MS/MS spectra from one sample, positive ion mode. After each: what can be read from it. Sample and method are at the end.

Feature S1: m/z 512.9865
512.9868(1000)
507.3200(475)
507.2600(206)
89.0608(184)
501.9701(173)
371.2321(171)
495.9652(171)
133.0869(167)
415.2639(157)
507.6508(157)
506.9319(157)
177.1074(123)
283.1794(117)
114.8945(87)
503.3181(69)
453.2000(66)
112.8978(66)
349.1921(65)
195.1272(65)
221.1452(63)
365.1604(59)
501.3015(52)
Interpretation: Low-mass fragments fit 133.0869 C6H13O3+, 89.0608 C4H9O2+. Commonly read as 133.0869 (polyethylene glycol unit), 89.0608 (polyethylene glycol unit), though other structures fit. It comes off at 21 s.

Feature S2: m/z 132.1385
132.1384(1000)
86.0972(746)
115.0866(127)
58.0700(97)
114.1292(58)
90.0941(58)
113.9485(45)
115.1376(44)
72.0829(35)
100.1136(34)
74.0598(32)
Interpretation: Likely formula C7H17NO ([M+H]+, ion C7H18NO+). Class: Organonitrogen compounds. This scan alone may not settle the call. It comes off at 15 s.
Annotated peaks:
132.1384 C7H18NO+ precursor
86.0972 C5H12N+ loss of C2H6O
74.0598 C3H8NO+ loss of C4H10
Ranked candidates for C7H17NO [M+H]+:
N-methyl-N-propylpropan-1-amine oxide, CCC[N+](C)([O-])CCC (in silico) 12%
none of these 88%

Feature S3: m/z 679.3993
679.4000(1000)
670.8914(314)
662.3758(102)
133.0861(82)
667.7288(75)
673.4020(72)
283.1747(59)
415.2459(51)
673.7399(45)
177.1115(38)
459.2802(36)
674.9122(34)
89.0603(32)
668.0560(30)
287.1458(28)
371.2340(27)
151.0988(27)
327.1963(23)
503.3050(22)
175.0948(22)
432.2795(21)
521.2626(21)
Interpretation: Neutral losses: NH3 to 662.3758. Low-mass fragments fit 89.0603 C4H9O2+. It comes off at 19 s.

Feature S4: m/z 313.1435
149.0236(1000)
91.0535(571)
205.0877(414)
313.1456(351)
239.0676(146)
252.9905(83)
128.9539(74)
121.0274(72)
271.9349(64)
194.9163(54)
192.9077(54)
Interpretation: Likely Benzyl butyl phthalate, CCCCOC(=O)c1ccccc1C(=O)OCc1ccccc1 or a close isomer (C19H20O4, [M+H]+). It comes off at 17 s.
Annotated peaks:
313.1456 C19H21O4+ precursor
205.0877 C12H13O3+
149.0236 C8H5O3+
91.0535 C7H7+
Ranked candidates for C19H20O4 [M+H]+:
Benzyl butyl phthalate, CCCCOC(=O)c1ccccc1C(=O)OCc1ccccc1 44%
none of these 56%

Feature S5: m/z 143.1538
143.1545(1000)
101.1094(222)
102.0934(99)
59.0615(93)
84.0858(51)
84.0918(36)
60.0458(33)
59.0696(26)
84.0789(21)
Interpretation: Ion formula probably C8H19N2+. This scan alone may not settle the call. It comes off at 8 s.

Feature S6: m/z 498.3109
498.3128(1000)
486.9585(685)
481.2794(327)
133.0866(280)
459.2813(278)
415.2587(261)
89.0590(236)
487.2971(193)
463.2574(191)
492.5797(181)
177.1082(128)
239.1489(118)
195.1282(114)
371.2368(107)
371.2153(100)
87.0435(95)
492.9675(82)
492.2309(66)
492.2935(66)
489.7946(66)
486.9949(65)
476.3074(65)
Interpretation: Low-mass fragments fit 133.0866 C6H13O3+, 89.0590 C4H9O2+, 87.0435 C4H7O2+. Commonly read as 133.0866 (polyethylene glycol unit), 89.0590 (polyethylene glycol unit), though other structures fit. It comes off at 20 s.

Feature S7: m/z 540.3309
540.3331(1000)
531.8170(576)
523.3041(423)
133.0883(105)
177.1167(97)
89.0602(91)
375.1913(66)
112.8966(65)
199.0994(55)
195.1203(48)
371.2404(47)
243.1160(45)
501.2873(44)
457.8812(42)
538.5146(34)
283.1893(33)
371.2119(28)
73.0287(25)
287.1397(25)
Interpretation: Neutral losses: NH3 to 523.3041. Low-mass fragments fit 89.0602 C4H9O2+. Commonly read as 89.0602 (polyethylene glycol unit), though other structures fit. It comes off at 21 s.

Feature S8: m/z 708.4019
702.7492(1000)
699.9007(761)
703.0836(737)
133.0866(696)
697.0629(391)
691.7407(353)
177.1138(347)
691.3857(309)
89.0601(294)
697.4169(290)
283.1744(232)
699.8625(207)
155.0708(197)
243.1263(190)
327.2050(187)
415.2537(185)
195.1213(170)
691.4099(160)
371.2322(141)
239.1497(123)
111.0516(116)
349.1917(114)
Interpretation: Low-mass fragments fit 133.0866 C6H13O3+, 89.0601 C4H9O2+. Commonly read as 133.0866 (polyethylene glycol unit), 89.0601 (polyethylene glycol unit), though other structures fit. It comes off at 19 s.

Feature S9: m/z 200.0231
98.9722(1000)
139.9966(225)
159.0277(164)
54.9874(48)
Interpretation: Likely calcium adduct ion: CaC6H10NO4+. This scan alone may not settle the call. It comes off at 12 s.

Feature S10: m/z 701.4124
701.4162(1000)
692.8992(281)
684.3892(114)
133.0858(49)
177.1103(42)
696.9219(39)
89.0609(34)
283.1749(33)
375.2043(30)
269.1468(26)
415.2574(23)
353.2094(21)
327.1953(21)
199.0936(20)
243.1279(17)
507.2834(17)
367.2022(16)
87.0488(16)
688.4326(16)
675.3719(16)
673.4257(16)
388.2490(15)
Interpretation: Neutral losses: NH3 to 684.3892. Low-mass fragments fit 89.0609 C4H9O2+. It comes off at 19 s.

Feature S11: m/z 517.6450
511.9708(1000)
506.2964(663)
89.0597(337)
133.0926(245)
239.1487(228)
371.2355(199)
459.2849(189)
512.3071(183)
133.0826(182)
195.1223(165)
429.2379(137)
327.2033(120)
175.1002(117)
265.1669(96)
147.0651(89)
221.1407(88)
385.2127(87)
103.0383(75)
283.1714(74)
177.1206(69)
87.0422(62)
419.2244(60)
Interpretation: Low-mass fragments fit 103.0383 C4H7O3+, 89.0597 C4H9O2+. Commonly read as 89.0597 (polyethylene glycol unit), though other structures fit. It comes off at 18 s.

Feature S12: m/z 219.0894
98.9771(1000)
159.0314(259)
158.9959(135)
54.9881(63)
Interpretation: Likely metal adduct ion. It comes off at 9 s.

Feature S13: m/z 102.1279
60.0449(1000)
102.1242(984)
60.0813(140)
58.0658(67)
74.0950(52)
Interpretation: Neutral losses: C3H6 to 60.0813. Low-mass fragments fit 60.0813 C3H10N+, 58.0658 C3H8N+. It comes off at 13 s.

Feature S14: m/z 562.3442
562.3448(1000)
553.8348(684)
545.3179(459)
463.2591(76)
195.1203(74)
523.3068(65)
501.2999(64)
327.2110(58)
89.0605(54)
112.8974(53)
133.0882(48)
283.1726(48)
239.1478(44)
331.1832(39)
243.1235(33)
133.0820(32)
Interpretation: Neutral losses: NH3 to 545.3179. Low-mass fragments fit 89.0605 C4H9O2+. It comes off at 21 s.

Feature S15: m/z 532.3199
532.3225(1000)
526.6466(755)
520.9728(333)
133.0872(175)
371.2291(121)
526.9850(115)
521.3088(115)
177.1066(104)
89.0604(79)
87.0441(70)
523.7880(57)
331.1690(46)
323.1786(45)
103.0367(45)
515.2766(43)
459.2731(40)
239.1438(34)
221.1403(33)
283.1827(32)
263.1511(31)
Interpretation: Low-mass fragments fit 133.0872 C6H13O3+, 89.0604 C4H9O2+, 87.0441 C4H7O2+. Commonly read as 133.0872 (polyethylene glycol unit), though other structures fit. It comes off at 18 s.

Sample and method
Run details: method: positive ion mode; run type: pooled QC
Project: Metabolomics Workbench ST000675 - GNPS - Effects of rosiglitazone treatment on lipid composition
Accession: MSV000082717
